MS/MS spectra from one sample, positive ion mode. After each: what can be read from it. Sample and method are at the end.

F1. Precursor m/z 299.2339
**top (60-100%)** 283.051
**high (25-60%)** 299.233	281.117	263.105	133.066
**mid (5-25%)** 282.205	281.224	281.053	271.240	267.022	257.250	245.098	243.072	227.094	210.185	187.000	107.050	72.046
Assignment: Precursor loses H2O to 281.224, CO to 271.240. Formula: undetermined. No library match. Elutes at 1009 s.

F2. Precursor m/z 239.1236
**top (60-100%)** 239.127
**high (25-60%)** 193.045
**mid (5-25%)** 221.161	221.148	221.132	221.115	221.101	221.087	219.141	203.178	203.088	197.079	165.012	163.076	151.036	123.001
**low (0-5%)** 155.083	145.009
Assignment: Tentative composition C11H20NaO4+. Another ion of the same compound would help confirm this. Elutes at 1025 s.

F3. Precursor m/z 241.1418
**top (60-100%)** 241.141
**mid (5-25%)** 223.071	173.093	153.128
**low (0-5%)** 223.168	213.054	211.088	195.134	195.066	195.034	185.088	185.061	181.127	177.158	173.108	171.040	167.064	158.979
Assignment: The ion is C11H22NaO4+. Another ion of the same compound would help confirm this. Elutes at 1013 s.

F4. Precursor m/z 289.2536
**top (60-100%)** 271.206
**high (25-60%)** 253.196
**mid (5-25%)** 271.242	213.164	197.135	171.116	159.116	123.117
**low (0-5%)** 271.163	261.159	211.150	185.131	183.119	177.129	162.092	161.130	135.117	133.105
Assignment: Tentative composition C20H33O+. This scan alone may not settle the call. Much of the strong signal is not assigned to this ion. Elutes at 1012 s.

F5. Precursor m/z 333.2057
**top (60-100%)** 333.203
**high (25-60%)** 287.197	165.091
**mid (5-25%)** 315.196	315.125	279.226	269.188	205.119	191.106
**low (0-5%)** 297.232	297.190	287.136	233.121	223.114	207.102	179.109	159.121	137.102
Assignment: Precursor loses H2O to 315.196, CH2O2 + H2O to 269.188. Formula: undetermined. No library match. Elutes at 1024 s.

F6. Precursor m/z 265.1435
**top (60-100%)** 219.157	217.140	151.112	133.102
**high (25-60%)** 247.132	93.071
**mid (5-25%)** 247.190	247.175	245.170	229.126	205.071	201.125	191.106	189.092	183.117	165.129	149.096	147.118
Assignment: Likely formula C15H20O4 ([M+H]+, ion C15H21O4+). Elutes at 1018 s.
Peaks: 93.071: C7H9+ (loss of C8H12O4); 133.102: C10H13+ (loss of C5H8O4); 147.118: C11H15+ (loss of C4H6O4); 149.096: C10H13O+ (loss of C5H8O3); 151.112: C10H15O+ (loss of C5H6O3); 165.129: C11H17O+ (loss of C4H4O3); 183.117: C14H15+ (loss of CH6O4); 189.092: C12H13O2+ (loss of C3H8O2); 191.106: C12H15O2+ (loss of C3H6O2); 247.132: C15H19O3+ (loss of H2O)

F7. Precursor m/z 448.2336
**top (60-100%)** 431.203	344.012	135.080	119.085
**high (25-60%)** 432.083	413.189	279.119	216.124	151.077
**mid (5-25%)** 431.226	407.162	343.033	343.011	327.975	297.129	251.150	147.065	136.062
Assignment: Tentative composition C24H34NO7+. This scan alone may not settle the call. Elutes at 1016 s.

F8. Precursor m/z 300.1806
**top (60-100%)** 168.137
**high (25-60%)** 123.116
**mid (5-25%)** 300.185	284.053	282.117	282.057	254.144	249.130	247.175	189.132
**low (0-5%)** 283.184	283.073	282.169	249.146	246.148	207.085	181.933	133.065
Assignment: Tentative composition C15H26NO5+. This scan alone may not settle the call. Elutes at 1012 s.
Peaks: 123.116: C9H15+ (loss of C6H11NO5); 168.137: C10H18NO+ (loss of C5H8O4); 300.185: precursor

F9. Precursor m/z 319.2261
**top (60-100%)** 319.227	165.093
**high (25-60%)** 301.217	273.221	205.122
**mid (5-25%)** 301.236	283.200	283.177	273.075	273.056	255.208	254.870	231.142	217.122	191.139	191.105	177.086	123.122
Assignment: Likely formula C20H30O3 ([M+H]+, ion C20H31O3+). Elutes at 1011 s.

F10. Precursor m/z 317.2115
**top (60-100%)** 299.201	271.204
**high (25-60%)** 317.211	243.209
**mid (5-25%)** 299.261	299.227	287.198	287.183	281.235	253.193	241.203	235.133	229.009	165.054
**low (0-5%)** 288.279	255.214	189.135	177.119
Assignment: Likely formula C20H28O3 ([M+H]+, ion C20H29O3+). Elutes at 1023 s.
Peaks: 165.054: C9H9O3+ (loss of C11H20); 235.133: C14H19O3+ (loss of C6H10); 243.209: C18H27+ (loss of C2H2O3); 253.193: C19H25+ (loss of CH2O2 + H2O); 255.214: C19H27+ (loss of CH2O3); 271.204: C19H27O+ (loss of CH2O2); 299.201: C20H27O2+ (loss of H2O); 317.211: precursor
Chance of each structure for C20H28O3 [M+H]+: Gibberellin A12 aldehyde, C=C1CC23CC1CCC2C1(C)CCCC(C)(C(=O)O)C1C3C=O 9%; C=CC1(C)CC2CCC3C(C)(C(=O)O)CCCC3(C)C2=CC1=O 3%; not listed 88%

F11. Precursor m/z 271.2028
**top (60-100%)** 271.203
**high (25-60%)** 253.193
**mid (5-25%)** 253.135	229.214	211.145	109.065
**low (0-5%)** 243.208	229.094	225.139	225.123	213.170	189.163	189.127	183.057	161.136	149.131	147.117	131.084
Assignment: Precursor loses H2O to 253.193, CO to 243.208. Formula: undetermined. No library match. Elutes at 1010 s.

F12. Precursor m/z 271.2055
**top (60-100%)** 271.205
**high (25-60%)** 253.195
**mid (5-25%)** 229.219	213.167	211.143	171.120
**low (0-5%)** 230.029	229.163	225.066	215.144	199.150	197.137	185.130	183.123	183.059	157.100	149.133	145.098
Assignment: Likely formula C19H26O ([M+H]+, ion C19H27O+). Elutes at 1016 s.
Peaks: 149.133: C11H17+ (loss of C8H10O); 199.150: C15H19+ (loss of C4H8O); 215.144: C15H19O+ (loss of C4H8); 253.195: C19H25+ (loss of H2O); 271.205: precursor
Chance of each structure for C19H26O [M+H]+: Androsta-3,5-dien-17-one, CC12CCC3C(CC=C4C=CCCC43C)C1CCC2=O 9%; CC1=CC2=CCC3C(CCC4(C)C(=O)CCC34)C2CC1 4%; not listed 87%

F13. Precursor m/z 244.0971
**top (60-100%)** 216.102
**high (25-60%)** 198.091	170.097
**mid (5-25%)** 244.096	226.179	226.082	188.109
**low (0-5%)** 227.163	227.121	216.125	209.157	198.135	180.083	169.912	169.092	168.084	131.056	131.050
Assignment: Precursor loses CO to 216.102, CH2O2 to 198.091, C2H2O3 to 170.097. Candidate ion formulas, none certain: C14H14NO3+ (score 0.95, explains 48%). If right, neutral C14H13NO3, [M+H]+. If C14H14NO3+: fragment formulas: 216.102 C13H14NO2+, 198.091 C13H12NO+, 170.097 C12H12N+. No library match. Elutes at 1010 s.

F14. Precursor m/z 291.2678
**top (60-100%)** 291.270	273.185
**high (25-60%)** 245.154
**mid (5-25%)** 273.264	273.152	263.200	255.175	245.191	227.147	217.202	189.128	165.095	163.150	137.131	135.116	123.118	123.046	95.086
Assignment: Tentative composition C20H35O+. This scan alone may not settle the call. Elutes at 1007 s.

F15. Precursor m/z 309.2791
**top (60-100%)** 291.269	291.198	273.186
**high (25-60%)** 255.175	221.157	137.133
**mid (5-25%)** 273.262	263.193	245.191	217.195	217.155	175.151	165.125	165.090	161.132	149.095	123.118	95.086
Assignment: Precursor loses H2O to 291.269. Small ions: 137.133 C10H17+, 123.118 C9H15+. Formula: undetermined. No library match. Elutes at 1012 s.

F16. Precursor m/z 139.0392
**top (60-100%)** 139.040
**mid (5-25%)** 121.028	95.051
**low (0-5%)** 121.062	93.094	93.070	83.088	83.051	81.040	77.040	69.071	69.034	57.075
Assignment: Likely formula C7H6O3 ([M+H]+, ion C7H7O3+). This scan alone may not settle the call. Elutes at 1020 s.
Peaks: 69.034: C4H5O+ (loss of C3H2O2); 83.051: C5H7O+ (loss of C2O2); 95.051: C6H7O+ (loss of CO2); 121.028: C7H5O2+ (loss of H2O); 139.040: precursor

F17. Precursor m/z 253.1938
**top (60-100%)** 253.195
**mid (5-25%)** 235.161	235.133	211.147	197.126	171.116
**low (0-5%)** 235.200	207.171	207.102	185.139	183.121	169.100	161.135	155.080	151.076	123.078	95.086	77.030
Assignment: Tentative composition C19H25+. Another ion of the same compound would help confirm this. Elutes at 1016 s.

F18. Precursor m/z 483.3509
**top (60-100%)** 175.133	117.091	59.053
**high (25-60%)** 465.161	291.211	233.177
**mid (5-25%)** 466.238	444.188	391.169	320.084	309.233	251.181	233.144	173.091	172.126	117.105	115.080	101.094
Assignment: Likely PPG (8), CC(O)COC(C)COC(C)COC(C)COC(C)COC(C)COC(C)COC(C)CO (C24H50O9, [M+H]+). Elutes at 1015 s.
Peaks: 117.091: C6H13O2+; 175.133: C9H19O3+; 233.177: C12H25O4+; 251.181: C19H23+
Chance of each structure for C24H50O9 [M+H]+: PPG (8), CC(O)COC(C)COC(C)COC(C)COC(C)COC(C)COC(C)COC(C)CO 77%; not listed 23%

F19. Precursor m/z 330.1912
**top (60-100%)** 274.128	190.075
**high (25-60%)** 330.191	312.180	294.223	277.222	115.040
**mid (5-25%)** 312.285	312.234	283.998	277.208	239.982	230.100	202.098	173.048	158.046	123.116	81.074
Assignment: Precursor loses H2O to 312.180, C4H8 to 274.128. Formula: undetermined. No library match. Elutes at 1019 s.

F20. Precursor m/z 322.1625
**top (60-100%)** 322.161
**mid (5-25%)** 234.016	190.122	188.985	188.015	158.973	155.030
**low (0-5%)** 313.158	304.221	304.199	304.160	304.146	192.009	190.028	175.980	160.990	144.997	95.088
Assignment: Tentative composition C15H25NNaO5+. Another ion of the same compound would help confirm this. Elutes at 1015 s.

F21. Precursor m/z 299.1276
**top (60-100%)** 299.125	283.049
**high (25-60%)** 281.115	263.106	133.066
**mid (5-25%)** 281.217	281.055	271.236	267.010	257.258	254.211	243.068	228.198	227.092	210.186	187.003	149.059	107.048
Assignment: Tentative composition C18H19O4+. Elutes at 1009 s.

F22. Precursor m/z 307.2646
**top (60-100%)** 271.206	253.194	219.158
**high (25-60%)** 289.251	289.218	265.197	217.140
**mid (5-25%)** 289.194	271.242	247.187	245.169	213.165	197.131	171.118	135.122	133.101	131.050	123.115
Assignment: Tentative composition C20H35O2+. This scan alone may not settle the call. Much of the strong signal is not assigned to this ion. Elutes at 1013 s.

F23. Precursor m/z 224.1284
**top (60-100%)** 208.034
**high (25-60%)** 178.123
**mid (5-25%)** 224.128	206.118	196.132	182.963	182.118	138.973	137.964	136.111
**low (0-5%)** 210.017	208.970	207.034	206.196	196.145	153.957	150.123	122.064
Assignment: Tentative composition C12H18NO3+. This scan alone may not settle the call. Elutes at 1017 s.

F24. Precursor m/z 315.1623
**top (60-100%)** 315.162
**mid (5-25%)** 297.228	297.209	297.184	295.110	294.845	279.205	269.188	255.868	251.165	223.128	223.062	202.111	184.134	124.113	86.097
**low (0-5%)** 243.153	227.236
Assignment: Tentative composition C19H24ClN2+. This scan alone may not settle the call. Elutes at 1022 s.

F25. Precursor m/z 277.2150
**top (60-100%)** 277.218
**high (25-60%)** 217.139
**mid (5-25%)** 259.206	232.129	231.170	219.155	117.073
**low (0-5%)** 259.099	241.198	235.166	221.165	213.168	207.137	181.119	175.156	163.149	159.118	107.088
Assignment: The ion is C18H29O2+. This scan alone may not settle the call. Elutes at 1019 s.

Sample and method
Acquired on: TripleTOF 5600
Study design: Aspergillus sydowii was grown at optimal (1 M) and saturated (5.13 M) NaCl to study the metabolome under hypersaline stress. Culture supernatants were compared with their matching salt media controls without the fungus.
Preparation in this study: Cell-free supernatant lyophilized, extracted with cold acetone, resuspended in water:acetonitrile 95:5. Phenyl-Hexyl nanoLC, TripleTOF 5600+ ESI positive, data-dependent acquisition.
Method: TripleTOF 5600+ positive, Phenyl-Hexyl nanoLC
Treatment: 5.13 M NaCl
Material: culture medium
Run type: medium control
Title: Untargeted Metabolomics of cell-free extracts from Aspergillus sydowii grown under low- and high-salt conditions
